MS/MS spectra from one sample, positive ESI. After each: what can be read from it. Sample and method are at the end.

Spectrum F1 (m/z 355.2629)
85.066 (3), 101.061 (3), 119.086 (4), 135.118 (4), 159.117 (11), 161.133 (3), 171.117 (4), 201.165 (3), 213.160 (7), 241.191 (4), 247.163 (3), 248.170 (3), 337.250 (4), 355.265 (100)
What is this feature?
The ion is C24H35O2+. May be an in-source fragment. Observed at 235 s.

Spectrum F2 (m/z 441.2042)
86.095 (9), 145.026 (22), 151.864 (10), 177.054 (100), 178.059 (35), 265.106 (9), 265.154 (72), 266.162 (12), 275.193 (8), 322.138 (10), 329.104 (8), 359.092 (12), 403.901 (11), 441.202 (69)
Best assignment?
Likely Diferuloyl putrescine, COc1cc(C=CC(=O)NCCCCNC(=O)C=Cc2ccc(O)c(OC)c2)ccc1O or a close isomer (C24H28N2O6, [M+H]+). Confidence 0.74. Observed at 209 s.
Chance of each structure for C24H28N2O6 [M+H]+: Diferuloyl putrescine, COc1cc(C=CC(=O)NCCCCNC(=O)C=Cc2ccc(O)c(OC)c2)ccc1O: 45%; COc1ccc(C=CC(=O)NCCCCNC(=O)C=Cc2ccc(OC)c(O)c2)cc1O: 10%; something else: 45%
Peak formulas, by exact mass: 177.054 C10H9O3+; 265.106 C14H17O5+; 265.154 C14H21N2O3+; 329.104 C18H17O6+; 441.202 C24H29N2O6+ precursor

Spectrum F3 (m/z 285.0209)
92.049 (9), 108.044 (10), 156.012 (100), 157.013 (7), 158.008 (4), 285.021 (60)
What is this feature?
Tentatively Sulfachloropyridazine, Nc1ccc(S(=O)(=O)Nc2ccc(Cl)nn2)cc1 (C10H9ClN4O2S, [M+H]+). Class: Benzene and substituted derivatives. A better scan would help confirm this. Confidence 0.54. Observed at 152 s.
Chance of each structure for C10H9ClN4O2S [M+H]+: Sulfachloropyridazine, Nc1ccc(S(=O)(=O)Nc2ccc(Cl)nn2)cc1: 54%; Sulfaclozine, Nc1ccc(S(=O)(=O)Nc2cncc(Cl)n2)cc1: 31%; sulfachlorpyrazine, Nc1ccc(S(=O)(=O)Nc2cnc(Cl)cn2)cc1: 4%; something else: 11%
Peak formulas, by exact mass: 92.049 C6H6N+; 108.044 C6H6NO+; 156.012 C6H6NO2S+; 285.021 C10H10ClN4O2S+ precursor

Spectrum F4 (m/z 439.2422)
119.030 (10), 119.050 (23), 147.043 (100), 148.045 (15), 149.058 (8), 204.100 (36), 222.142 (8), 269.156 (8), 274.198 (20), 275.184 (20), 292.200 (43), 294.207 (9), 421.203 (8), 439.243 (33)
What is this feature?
No confident formula. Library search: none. Observed at 167 s.

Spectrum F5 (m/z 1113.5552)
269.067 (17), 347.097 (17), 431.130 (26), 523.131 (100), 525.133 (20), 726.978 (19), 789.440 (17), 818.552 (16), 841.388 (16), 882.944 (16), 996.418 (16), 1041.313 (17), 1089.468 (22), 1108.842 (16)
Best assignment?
Tentative composition C53H86NaO23+. A better scan would help confirm this. Observed at 230 s.

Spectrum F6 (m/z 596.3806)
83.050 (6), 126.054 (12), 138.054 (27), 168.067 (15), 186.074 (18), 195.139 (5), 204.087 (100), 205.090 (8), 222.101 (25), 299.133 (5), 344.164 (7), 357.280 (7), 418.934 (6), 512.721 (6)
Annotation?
Tentative composition C32H54NO9+. A better scan would help confirm this. Confidence 0.76. Observed at 241 s.
Chance of each structure for C32H53NO9 [M+H]+: CC(=O)NC1C(OC2CCC3(C)C(C2)CC(O)C2C3CCC3(C)C(C(C)CCC(=O)O)CCC23)OC(CO)C(O)C1O: 16%; CC(=O)NC1C(OC2CCC3(C)C(CCC4C3CC(O)C3(C)C(C(C)CCC(=O)O)CCC43)C2)OC(CO)C(O)C1O: 8%; CC(=O)NC1C(OC2CCC3(C)C(C2)C(O)CC2C4CCC(C(C)CCC(=O)O)C4(C)CCC23)OC(CO)C(O)C1O: 6%; CC(=O)NC1C(OC2CC3C4CCC(C(C)CCC(=O)O)C4(C)CCC3C3(C)CCC(O)CC23)OC(CO)C(O)C1O: 4%; CC(=O)NC1C(OC2CC3CC(O)CCC3(C)C3CCC4(C)C(C(C)CCC(=O)O)CCC4C23)OC(CO)C(O)C1O: 4%; something else: 62%
Peak formulas, by exact mass: 83.050 C5H7O+; 168.067 C8H10NO3+; 195.139 C12H19O2+; 204.087 C8H14NO5+; 299.133 C11H23O9+; 357.280 C24H37O2+

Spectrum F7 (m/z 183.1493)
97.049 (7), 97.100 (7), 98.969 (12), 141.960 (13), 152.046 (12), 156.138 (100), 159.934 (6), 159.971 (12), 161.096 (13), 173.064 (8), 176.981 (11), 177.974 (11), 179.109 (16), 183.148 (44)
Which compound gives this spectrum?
The ion is C10H19N2O+. A better scan would help confirm this. Observed at 180 s.

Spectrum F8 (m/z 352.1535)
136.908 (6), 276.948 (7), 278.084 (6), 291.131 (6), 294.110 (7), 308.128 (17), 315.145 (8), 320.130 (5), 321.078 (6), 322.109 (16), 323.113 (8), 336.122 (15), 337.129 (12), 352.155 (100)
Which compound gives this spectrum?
The ion is C21H22NO4+. A better scan would help confirm this. Observed at 207 s.

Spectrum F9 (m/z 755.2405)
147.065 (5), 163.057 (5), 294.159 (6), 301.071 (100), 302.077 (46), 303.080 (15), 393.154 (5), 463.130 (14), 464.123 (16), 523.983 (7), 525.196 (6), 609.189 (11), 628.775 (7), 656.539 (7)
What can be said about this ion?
Likely formula C34H42O19 ([M+H]+, ion C34H43O19+). Confidence 0.88. Observed at 195 s.
Chance of each structure for C34H42O19 [M+H]+: COc1cc(O)c2c(=O)c(OC3OC(COC4OC(C)C(OC5OC(C)C(O)C(O)C5O)C(O)C4O)C(O)C(O)C3O)c(-c3ccc(O)cc3)oc2c1: 15%; Catharticin, COc1cc(O)c2c(=O)c(OC3OC(COC4OC(C)C(O)C(OC5OC(C)C(O)C(O)C5O)C4O)C(O)C(O)C3O)c(-c3ccc(O)cc3)oc2c1: 7%; COc1cc(O)c2c(=O)c(O)c(-c3ccc(OC4OC(COC5OC(C)C(O)C(OC6OC(C)C(O)C(O)C6O)C5O)C(O)C(O)C4O)cc3)oc2c1: 4%; something else: 74%
Peak formulas, by exact mass: 147.065 C6H11O4+; 301.071 C16H13O6+; 393.154 C20H25O8+; 463.130 C15H27O16+; 525.196 C25H33O12+

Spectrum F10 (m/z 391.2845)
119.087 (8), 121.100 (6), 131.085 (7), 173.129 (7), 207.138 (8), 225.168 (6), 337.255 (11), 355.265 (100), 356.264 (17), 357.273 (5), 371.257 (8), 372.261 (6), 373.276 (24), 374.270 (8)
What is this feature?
The ion is C24H39O4+. A better scan would help confirm this. Confidence 0.98. Observed at 235 s.
Peak formulas, by exact mass: 119.087 C9H11+; 131.085 C10H11+; 207.138 C13H19O2+; 337.255 C24H33O+ loss of 3 H2O; 355.265 C24H35O2+ loss of 2 H2O; 373.276 C24H37O3+ loss of H2O

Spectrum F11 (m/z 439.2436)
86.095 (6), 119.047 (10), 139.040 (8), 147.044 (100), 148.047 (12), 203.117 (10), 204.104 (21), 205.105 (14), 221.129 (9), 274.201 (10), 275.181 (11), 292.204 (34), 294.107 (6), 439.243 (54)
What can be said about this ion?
Tentative composition C25H32N3O4+. The selected precursor is its M+1 isotope peak. Confidence 0.59. Observed at 168 s.

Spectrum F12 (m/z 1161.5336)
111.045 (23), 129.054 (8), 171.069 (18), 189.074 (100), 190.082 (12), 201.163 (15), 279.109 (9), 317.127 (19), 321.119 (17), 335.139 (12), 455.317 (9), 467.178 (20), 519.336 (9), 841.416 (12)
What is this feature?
The ion is C55H85O26+. A better scan would help confirm this. Observed at 241 s.

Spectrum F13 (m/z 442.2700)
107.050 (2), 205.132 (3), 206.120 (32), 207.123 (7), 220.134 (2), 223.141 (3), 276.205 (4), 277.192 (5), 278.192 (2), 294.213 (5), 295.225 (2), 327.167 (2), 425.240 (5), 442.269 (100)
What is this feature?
Tentative composition C25H36N3O4+. A better scan would help confirm this. Observed at 155 s.

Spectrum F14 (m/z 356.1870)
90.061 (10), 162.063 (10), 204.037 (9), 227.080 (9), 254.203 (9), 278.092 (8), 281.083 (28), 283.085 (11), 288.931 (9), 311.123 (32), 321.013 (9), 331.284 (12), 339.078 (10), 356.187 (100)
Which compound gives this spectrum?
Tentative composition C21H26NO4+. Observed at 163 s.

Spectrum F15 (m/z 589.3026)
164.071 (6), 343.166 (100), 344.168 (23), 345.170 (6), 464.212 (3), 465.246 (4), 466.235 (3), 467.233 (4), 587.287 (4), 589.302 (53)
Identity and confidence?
Tentative composition C33H41N4O6+. Confidence 0.64. Observed at 220 s.
Chance of each structure for C33H40N4O6 [M+H]+: C=CC1=C(C)C(CC2=NC(=Cc3[nH]c(CC4NC(=O)C(C)=C4CC)c(C)c3CCC(=O)O)C(CCC(=O)O)=C2C)NC1=O: 50%; something else: 50%
Peak formulas, by exact mass: 164.071 C9H10NO2+; 343.166 C19H23N2O4+; 467.233 C30H31N2O3+; 589.302 C33H41N4O6+ precursor

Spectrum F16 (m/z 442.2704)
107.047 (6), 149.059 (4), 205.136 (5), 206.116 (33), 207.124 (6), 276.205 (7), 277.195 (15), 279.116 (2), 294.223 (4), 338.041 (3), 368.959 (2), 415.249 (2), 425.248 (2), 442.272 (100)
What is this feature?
Tentative composition C25H36N3O4+. A better scan would help confirm this. Observed at 156 s.

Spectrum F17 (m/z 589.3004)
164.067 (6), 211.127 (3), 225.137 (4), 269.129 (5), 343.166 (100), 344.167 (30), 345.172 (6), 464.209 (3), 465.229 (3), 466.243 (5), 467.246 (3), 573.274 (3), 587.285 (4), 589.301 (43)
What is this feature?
Tentatively C=CC1=C(C)C(CC2=NC(=Cc3[nH]c(CC4NC(=O)C(C)=C4CC)c(C)c3CCC(=O)O)C(CCC(=O)O)=C2C)NC1=O (C33H40N4O6, [M+H]+). Class: Tetrapyrroles and derivatives. Confidence 0.51. Observed at 221 s.
Chance of each structure for C33H40N4O6 [M+H]+: C=CC1=C(C)C(CC2=NC(=Cc3[nH]c(CC4NC(=O)C(C)=C4CC)c(C)c3CCC(=O)O)C(CCC(=O)O)=C2C)NC1=O: 51%; something else: 49%
Peak formulas, by exact mass: 164.067 C4H10N3O4+; 269.129 C16H17N2O2+; 343.166 C19H23N2O4+; 589.301 C33H41N4O6+ precursor

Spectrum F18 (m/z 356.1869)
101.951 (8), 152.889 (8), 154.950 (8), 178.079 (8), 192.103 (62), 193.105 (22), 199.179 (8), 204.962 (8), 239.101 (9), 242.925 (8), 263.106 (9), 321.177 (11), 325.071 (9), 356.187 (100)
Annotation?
Tentative composition C21H26NO4+. Observed at 175 s.

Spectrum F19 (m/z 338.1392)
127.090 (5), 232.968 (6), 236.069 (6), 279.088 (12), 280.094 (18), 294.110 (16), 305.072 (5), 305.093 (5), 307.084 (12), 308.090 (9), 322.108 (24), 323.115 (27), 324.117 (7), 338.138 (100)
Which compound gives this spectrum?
The ion is C20H20NO4+. Observed at 189 s.

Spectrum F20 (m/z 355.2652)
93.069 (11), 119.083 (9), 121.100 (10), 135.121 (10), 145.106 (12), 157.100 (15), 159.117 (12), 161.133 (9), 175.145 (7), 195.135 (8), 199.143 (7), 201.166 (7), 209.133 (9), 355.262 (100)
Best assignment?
Tentative composition C24H35O2+. Observed at 241 s.

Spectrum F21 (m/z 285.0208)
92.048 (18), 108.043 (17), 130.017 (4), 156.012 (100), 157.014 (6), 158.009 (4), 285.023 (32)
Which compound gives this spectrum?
Tentatively Sulfachloropyridazine, Nc1ccc(S(=O)(=O)Nc2ccc(Cl)nn2)cc1 (C10H9ClN4O2S, [M+H]+). Class: Benzene and substituted derivatives. A better scan would help confirm this. Confidence 0.52. Observed at 153 s.
Chance of each structure for C10H9ClN4O2S [M+H]+: Sulfachloropyridazine, Nc1ccc(S(=O)(=O)Nc2ccc(Cl)nn2)cc1: 52%; Sulfaclozine, Nc1ccc(S(=O)(=O)Nc2cncc(Cl)n2)cc1: 33%; something else: 15%
Peak formulas, by exact mass: 108.043 C4H4N4+•; 156.012 C6H6NO2S+; 285.023 C10H10ClN4O2S+ precursor

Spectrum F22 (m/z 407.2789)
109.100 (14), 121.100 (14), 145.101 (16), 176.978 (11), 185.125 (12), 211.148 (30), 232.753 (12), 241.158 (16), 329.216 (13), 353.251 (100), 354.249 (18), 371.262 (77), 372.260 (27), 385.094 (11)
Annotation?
The ion is C24H39O5+. Observed at 231 s.

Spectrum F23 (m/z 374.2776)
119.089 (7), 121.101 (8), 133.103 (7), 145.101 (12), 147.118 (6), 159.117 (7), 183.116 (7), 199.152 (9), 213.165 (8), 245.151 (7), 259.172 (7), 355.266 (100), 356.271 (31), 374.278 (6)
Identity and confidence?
Small ions: 159.117 C12H15+, 147.118 C11H15+, 145.101 C11H13+, 121.101 C9H13+. No confident formula. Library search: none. Observed at 237 s.

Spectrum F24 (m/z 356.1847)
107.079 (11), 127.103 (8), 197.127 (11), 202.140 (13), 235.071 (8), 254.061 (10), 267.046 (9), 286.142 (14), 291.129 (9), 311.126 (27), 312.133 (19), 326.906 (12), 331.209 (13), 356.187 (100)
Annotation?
Tentative composition C21H26NO4+. A better scan would help confirm this. Observed at 164 s.

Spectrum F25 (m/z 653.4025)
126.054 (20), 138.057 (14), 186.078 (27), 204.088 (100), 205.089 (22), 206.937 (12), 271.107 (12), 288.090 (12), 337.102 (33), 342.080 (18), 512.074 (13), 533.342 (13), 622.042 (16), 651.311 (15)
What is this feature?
Tentative composition C34H57N2O10+. Observed at 219 s.

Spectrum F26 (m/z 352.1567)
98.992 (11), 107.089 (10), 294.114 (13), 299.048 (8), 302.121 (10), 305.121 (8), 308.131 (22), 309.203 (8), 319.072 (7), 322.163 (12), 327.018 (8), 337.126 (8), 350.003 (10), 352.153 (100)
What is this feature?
Tentative composition C21H22NO4+. A better scan would help confirm this. Observed at 205 s.

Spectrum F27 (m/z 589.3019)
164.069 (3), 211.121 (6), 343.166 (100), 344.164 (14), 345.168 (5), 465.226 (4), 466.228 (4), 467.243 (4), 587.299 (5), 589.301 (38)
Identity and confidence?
Likely formula C33H40N4O6 ([M+H]+, ion C33H41N4O6+). Confidence 0.74. Observed at 220 s.
Chance of each structure for C33H40N4O6 [M+H]+: C=CC1=C(C)C(CC2=NC(=Cc3[nH]c(CC4NC(=O)C(C)=C4CC)c(C)c3CCC(=O)O)C(CCC(=O)O)=C2C)NC1=O: 43%; C=CC1=C(C)C(=O)NC1CC1=NC(=Cc2[nH]c(CC3NC(=O)C(CC)=C3C)c(C)c2CCC(=O)O)C(CCC(=O)O)=C1C: 7%; something else: 50%
Peak formulas, by exact mass: 343.166 C19H23N2O4+; 344.164 C23H22NO2+; 465.226 C28H33O6+; 589.301 C33H41N4O6+ precursor

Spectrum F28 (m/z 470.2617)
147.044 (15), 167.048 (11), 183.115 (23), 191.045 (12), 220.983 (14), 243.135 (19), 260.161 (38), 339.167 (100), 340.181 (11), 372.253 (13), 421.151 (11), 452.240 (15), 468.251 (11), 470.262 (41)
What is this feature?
Tentative composition C21H36N5O7+. Confidence 0.53. Observed at 167 s.
Peak formulas, by exact mass: 147.044 C9H7O2+; 191.045 C9H7N2O3+; 243.135 C11H19N2O4+; 260.161 C11H22N3O4+; 339.167 C15H23N4O5+; 340.181 C11H26N5O7+; 470.262 C21H36N5O7+ precursor

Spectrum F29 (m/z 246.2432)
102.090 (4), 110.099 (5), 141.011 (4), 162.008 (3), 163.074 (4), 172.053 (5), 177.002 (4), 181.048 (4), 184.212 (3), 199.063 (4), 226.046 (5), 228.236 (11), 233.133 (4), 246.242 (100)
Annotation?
Tentative composition C14H32NO2+. Observed at 236 s.

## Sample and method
Organism: Homo sapiens
MS platform: impact
Preparation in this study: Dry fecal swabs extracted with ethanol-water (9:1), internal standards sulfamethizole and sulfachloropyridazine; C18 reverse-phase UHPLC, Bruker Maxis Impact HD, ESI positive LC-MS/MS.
Sample: extract: ethanol-water (9:1); clinical group: healthy; material: feces; method: C18 reverse phase, ESI positive, Maxis Impact HD; time: day 12
Data set: Malawi Legume Study
Accession: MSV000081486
